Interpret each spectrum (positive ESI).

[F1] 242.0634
106.0780 5
122.0588 21 C7H8NO+
144.1036 5
150.0131 4
150.0557 100 C8H8NO2+ (loss of C2H4O4)
151.0564 15
168.0727 6
178.0529 5
196.0603 32 C9H10NO4+ (loss of CH2O2)
207.0205 5
213.0985 4
231.0574 4
Annotation: Tentative composition C10H12NO6+. This scan alone may not settle the call. Estimated probability 0.60. It comes off at 2.4 min.
Possible structures for C10H11NO6 [M+H]+ (probability): COc1cc(CC(=O)O)c([N+](=O)[O-])cc1OC 0.22 | not listed 0.78

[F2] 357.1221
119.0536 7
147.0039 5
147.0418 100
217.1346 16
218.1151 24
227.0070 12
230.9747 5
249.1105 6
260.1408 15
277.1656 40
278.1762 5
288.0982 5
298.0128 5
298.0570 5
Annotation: Candidate ion formulas, none certain: C14H21N4O5S+ (score 0.09, explains 71%). Losses from the precursor: SO3 to 277.1656. It comes off at 2.5 min.

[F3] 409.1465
162.9855 7 C2H4NaO7+
163.0395 5 C9H7O3+
165.0894 5 C8H14NaO2+
168.0722 6
168.1082 8
175.1122 7 C12H15O+
179.0896 7
199.0229 13 C8H7O6+
203.0571 8
215.0718 11
231.1003 11
233.1148 100 C12H18NaO3+
234.1133 11
304.1212 5
Annotation: C18H26NaO9+; most likely C18H26O9 as [M+Na]+. No structure assigned. This ion alone may not settle the call. Estimated probability 0.85. It comes off at 2.5 min.

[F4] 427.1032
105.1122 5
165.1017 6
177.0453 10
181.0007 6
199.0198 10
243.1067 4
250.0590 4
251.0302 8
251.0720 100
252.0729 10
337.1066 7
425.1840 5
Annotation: Losses from the precursor: C6H8O6 to 251.0720. Small ions: 105.1122 C3H13N4+. It comes off at 2.6 min.

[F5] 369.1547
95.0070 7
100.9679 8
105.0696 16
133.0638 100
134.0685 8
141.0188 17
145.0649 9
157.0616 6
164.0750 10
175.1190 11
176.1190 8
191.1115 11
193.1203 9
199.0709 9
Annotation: Small ions: 141.0188 C6H5O4+, 105.0696 C8H9+. It comes off at 2.6 min.

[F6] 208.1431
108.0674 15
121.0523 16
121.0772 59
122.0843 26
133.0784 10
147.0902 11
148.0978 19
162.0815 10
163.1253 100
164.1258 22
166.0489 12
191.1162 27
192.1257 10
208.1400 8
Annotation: C11H18N3O+; most likely C11H17N3O as [M+H]+. No structure assigned. Some main peaks are unassigned, so the spectrum may be mixed. It comes off at 2.9 min.

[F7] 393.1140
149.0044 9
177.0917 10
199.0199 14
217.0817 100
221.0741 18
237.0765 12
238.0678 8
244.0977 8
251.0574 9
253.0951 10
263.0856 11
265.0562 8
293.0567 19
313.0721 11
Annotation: Candidate ion formulas, none certain: C15H25N2O6S2+ (score 0.13, explains 96%). Losses from the precursor: C6H8O6 to 217.0817. It comes off at 3.2 min.

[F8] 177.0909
103.0543 13 C8H7+ (loss of C3H6O2)
103.0788 5
105.0696 47 C8H9+ (loss of C3H4O2)
106.0702 8
107.0495 100 C7H7O+ (loss of C4H6O)
108.0543 12
115.0557 19
133.0658 58
141.0671 8
144.0631 12
Annotation: Tentative composition C11H13O2+. This ion alone may not settle the call. Estimated probability 0.85. It comes off at 3.2 min.

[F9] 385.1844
109.1009 16 C8H13+
121.0984 14
122.0782 10
133.0997 74
135.0785 10
137.0964 100 C9H13O+
147.1221 11
149.1320 30 C11H17+
151.1153 11
173.1328 16 C13H17+
180.0669 13
191.1418 29 C13H19O+
193.1591 15 C13H21O+
327.0651 12
Annotation: C19H29O8+; most likely C19H28O8 as [M+H]+. No structure assigned. Estimated probability 0.82. It comes off at 3.5 min.

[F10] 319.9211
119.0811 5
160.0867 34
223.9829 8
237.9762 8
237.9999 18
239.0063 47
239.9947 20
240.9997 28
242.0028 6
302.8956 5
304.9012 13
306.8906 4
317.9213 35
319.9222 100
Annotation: Losses from the precursor: NH3 to 302.8956. Small ions: 119.0811 C4H11N2O2+. It comes off at 3.9 min.

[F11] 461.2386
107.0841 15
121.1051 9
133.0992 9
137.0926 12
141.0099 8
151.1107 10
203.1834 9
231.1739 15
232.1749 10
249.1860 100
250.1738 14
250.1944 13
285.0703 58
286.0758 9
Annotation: No annotation. It comes off at 4.1 min.

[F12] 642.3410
526.3624 26
527.3655 8
544.3732 72 C34H51NNaO3+ (loss of H2O4S)
545.3785 23
546.3818 5
562.3835 100 C34H53NNaO4+ (loss of SO3)
563.3870 35
564.3864 7
Annotation: Tentative composition C34H53NNaO7S+. Estimated probability 0.64. It comes off at 4.1 min.

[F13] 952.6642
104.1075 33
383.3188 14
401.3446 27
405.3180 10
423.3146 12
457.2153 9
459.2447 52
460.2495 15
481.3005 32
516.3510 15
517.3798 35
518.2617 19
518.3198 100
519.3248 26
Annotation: Small ions: 104.1075 C5H14NO+. Often a marker: 104.1075 (choline); isomers are possible. It comes off at 5.9 min.

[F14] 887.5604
95.0809 7
108.0883 8
109.1011 7 C8H13+
184.0738 15 C9H12O4+•
189.1618 8
203.1855 6
283.0170 20 C15H8O4P+
339.2942 10
341.3024 67 C21H41O3+
342.3050 22
395.3154 9 C24H43O4+
627.5266 100
628.5419 31 C41H72O4+•
629.5515 16 C41H73O4+
Annotation: C47H84O13P+; most likely C47H83O13P as [M+H]+. No structure assigned. Likely class: Glycerophospholipids. Estimated probability 0.84. It comes off at 6.8 min.

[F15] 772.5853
146.9809 6
184.0724 100 C5H15NO4P+
185.0746 10
226.9545 19
704.6159 28
705.6226 10
Annotation: C43H83NO8P+; most likely C43H82NO8P as [M+H]+. No structure assigned. Likely class: Glycerophospholipids. Estimated probability 0.97. It comes off at 10.4 min.

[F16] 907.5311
146.9805 21
226.9501 58
283.0143 90
286.9207 12
286.9869 100
304.9867 9 C4H11NaO12P+
362.9259 11
599.4941 14
649.5176 14
723.4493 11
723.4864 16
782.5461 16
783.5781 9 C46H80NaO8+
907.5280 48 C47H81NaO13P+ precursor
Annotation: C47H81NaO13P+; most likely C47H81O13P as [M+Na]+. No structure assigned. Likely class: Glycerophospholipids. Estimated probability 0.76. It comes off at 12.1 min.

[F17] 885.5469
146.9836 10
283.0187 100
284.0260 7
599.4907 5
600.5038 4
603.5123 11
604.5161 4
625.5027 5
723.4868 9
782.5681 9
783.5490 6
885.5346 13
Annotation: Tentative composition C45H83NaO13P+. Likely class: Glycerophospholipids. Estimated probability 0.61. It comes off at 12.1 min.

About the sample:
Source given for the study: animalia
MS platform: maXis
Preparation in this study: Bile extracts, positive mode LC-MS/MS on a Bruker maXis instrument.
Method: positive mode LC-MS/MS, maXis
Material: bile
Title: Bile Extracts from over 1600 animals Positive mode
